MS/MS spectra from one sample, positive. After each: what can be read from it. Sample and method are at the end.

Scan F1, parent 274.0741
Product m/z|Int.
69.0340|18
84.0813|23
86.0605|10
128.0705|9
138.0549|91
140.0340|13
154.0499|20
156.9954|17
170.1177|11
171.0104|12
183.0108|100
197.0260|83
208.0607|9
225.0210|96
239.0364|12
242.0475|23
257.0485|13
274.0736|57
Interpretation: Neutral losses: NH3 to 257.0485, CH4O to 242.0475, C3H9NO2 to 183.0108. By mass alone: 170.1177 C9H16NO2+, 154.0499 C7H8NO3+, 140.0340 C6H6NO3+, 138.0549 C7H8NO2+, 128.0705 C6H10NO2+, 86.0605 C4H8NO+, 84.0813 C5H10N+, 69.0340 C4H5O+. Often a marker: 84.0813 (lysine or pipecolate immonium); isomers are possible. No formula scored well. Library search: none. It comes off at 0.6 min.

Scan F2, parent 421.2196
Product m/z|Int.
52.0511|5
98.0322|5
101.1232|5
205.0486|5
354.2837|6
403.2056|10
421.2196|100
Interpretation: Ion formula probably C21H34NaO7+. A better scan would help confirm this. It comes off at 1.3 min.

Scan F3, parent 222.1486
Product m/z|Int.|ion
55.0550|31|C4H7+
59.0499|5|C3H7O+
61.0112|3|
83.0496|17|C5H7O+
101.0600|63|C5H9O2+
105.0371|3|
122.0965|54|C8H12N+
123.0917|67|
138.0911|4|C8H12NO+ (loss of C5H8O)
156.1020|5|C8H14NO2+ (loss of C5H6)
163.0616|7|
163.1228|4|
204.0769|7|
204.1042|4|
222.1485|100|C13H20NO2+ precursor
Interpretation: Composition C13H20NO2+; not identified further. It comes off at 0.5 min.

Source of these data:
Organism or sample type: Rattus norvegicus
Instrument: Q Exactive
Study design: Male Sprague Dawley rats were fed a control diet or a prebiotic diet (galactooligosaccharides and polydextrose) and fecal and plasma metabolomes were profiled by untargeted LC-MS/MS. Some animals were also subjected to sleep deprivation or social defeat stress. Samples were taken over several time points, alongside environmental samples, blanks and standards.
Sample metadata: strain: Sprague Dawley; method: C18 reverse phase, positive mode, Q Exactive; extract: methanol-water methanol-water (1:1); material: feces; treatment: control diet; time: time point 2; latitude and longitude as deposited: 42.06 N, 87.67 W
Project: ONR Primary - Stool and Plasma
Accession: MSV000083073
